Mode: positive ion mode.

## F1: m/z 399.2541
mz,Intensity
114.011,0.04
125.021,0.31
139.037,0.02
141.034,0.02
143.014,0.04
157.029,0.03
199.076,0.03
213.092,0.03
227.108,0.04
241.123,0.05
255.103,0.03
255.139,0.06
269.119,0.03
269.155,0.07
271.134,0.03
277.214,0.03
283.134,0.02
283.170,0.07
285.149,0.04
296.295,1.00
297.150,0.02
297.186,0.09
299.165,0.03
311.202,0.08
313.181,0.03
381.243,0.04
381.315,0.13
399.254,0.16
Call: Ion formula probably C25H35O4+. A better scan would help confirm this. Much of the strong signal is not assigned to this ion. tR 647 s.

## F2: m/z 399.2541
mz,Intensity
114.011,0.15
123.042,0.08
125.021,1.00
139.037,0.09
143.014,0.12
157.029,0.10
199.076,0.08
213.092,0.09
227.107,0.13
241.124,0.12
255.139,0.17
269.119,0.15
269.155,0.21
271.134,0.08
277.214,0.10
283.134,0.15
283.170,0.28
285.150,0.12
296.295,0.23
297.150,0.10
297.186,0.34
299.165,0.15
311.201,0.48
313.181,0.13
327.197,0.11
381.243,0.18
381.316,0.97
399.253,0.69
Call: Ion formula probably C25H35O4+. A better scan would help confirm this. Estimated probability 0.72. tR 641 s.
Peak assignments: 399.253 C25H35O4+ precursor | 381.243 C25H33O3+ | 327.197 C21H27O3+ | 313.181 C20H25O3+ | 311.201 C21H27O2+ | 299.165 C19H23O3+ | 297.186 C20H25O2+ | 297.150 C19H21O3+ | 285.150 C18H21O3+ | 283.170 C19H23O2+ | 283.134 C18H19O3+ | 271.134 C17H19O3+ | 269.155 C18H21O2+ | 269.119 C17H17O3+ | 255.139 C17H19O2+ | 241.124 C16H17O2+ | 227.107 C15H15O2+ | 213.092 C14H13O2+ | 199.076 C13H11O2+

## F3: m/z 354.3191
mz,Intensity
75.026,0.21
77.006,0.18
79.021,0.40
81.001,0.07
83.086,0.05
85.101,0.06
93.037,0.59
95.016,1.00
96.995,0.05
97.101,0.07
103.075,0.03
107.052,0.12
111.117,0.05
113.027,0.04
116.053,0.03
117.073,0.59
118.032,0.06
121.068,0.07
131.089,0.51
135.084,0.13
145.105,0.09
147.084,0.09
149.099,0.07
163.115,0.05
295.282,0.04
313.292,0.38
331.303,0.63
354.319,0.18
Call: Low-mass fragments fit 111.117 C8H15+, 97.101 C7H13+, 85.101 C6H13+. tR 646 s.

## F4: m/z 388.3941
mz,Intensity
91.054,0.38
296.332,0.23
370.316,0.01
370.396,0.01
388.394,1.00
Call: [M]+ of C27H50N; probably N-Benzyldimethylstearyl ammonium, CCCCCCCCCCCCCCCCCC[N+](C)(C)Cc1ccccc1 or a near isomer. Class: Benzene and substituted derivatives. Estimated probability 0.71. tR 649 s.
Peak assignments: 388.394 C27H50N+ precursor | 296.332 C20H42N+ | 91.054 C7H7+
Possible structures for C27H50N [M]+ (probability): N-Benzyldimethylstearyl ammonium, CCCCCCCCCCCCCCCCCC[N+](C)(C)Cc1ccccc1: 0.71 | benzyl-methyl-octyl-undecylazanium, CCCCCCCCCCC[N+](C)(CCCCCCCC)Cc1ccccc1: 0.04 | benzyl-dimethyl-(16-methylheptadecyl)azanium, CC(C)CCCCCCCCCCCCCCC[N+](C)(C)Cc1ccccc1: 0.04 | something else: 0.21

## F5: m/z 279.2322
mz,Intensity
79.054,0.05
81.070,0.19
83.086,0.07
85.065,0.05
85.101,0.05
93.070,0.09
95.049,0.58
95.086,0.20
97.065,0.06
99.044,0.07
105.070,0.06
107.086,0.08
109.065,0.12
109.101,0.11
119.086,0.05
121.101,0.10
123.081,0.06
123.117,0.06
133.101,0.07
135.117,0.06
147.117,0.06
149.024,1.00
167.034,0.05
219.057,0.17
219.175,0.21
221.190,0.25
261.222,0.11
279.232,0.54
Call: Composition C18H31O2+; not identified further. Estimated probability 0.97. tR 646 s.
Peak assignments: 279.232 C18H31O2+ precursor | 261.222 C18H29O+ | 221.190 C15H25O+ | 219.175 C15H23O+ | 147.117 C11H15+ | 135.117 C10H15+ | 133.101 C10H13+ | 123.117 C9H15+ | 123.081 C8H11O+ | 121.101 C9H13+ | 119.086 C9H11+ | 109.101 C8H13+ | 109.065 C7H9O+ | 107.086 C8H11+ | 105.070 C8H9+ | 99.044 C5H7O2+ | 97.065 C6H9O+ | 95.086 C7H11+ | 95.049 C6H7O+ | 93.070 C7H9+ | 85.101 C6H13+ | 85.065 C5H9O+ | 83.086 C6H11+ | 81.070 C6H9+ | 79.054 C6H7+

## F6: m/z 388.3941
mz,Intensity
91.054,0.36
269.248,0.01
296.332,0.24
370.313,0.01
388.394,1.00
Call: [M]+ of C27H50N; probably N-Benzyldimethylstearyl ammonium, CCCCCCCCCCCCCCCCCC[N+](C)(C)Cc1ccccc1 or a near isomer. Class: Benzene and substituted derivatives. Estimated probability 0.75. tR 642 s.
Peak assignments: 388.394 C27H50N+ precursor | 296.332 C20H42N+ | 91.054 C7H7+
Possible structures for C27H50N [M]+ (probability): N-Benzyldimethylstearyl ammonium, CCCCCCCCCCCCCCCCCC[N+](C)(C)Cc1ccccc1: 0.75 | something else: 0.25

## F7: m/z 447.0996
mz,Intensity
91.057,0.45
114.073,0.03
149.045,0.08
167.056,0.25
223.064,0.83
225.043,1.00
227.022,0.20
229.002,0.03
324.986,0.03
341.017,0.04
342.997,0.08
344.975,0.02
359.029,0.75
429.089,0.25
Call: Likely siloxane background ion. Estimated probability 0.95. tR 651 s.

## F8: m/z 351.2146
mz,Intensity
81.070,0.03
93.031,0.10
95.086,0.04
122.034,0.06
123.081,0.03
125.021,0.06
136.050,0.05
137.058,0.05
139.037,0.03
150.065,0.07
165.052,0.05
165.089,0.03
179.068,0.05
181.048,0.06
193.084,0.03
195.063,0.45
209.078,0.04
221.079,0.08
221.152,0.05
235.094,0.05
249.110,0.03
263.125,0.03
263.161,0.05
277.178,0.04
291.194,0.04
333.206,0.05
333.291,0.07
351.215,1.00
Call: Ion formula probably C18H32NaO5+. Another ion of the same compound would help confirm this. Estimated probability 0.62. tR 643 s.
Peak assignments: 351.215 C18H32NaO5+ precursor | 291.194 C16H28NaO3+ | 277.178 C15H26NaO3+ | 263.161 C14H24NaO3+ | 263.125 C13H20NaO4+ | 249.110 C12H18NaO4+ | 235.094 C11H16NaO4+ | 221.152 C12H22NaO2+ | 221.079 C10H14NaO4+ | 209.078 C9H14NaO4+ | 195.063 C8H12NaO4+ | 193.084 C9H14NaO3+ | 181.048 C7H10NaO4+ | 179.068 C8H12NaO3+ | 165.089 C8H14NaO2+ | 165.052 C7H10NaO3+ | 139.037 C5H8NaO3+ | 137.058 C6H10NaO2+ | 125.021 C4H6NaO3+ | 123.081 C8H11O+ | 95.086 C7H11+ | 93.031 C4H6NaO+ | 81.070 C6H9+

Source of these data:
Instrument: Q Exactive
Method: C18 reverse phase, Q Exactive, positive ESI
Run type: blank
Dataset: Lab ETNP 2017 and 2018
Keywords: DOM, marine metabolomes
Repository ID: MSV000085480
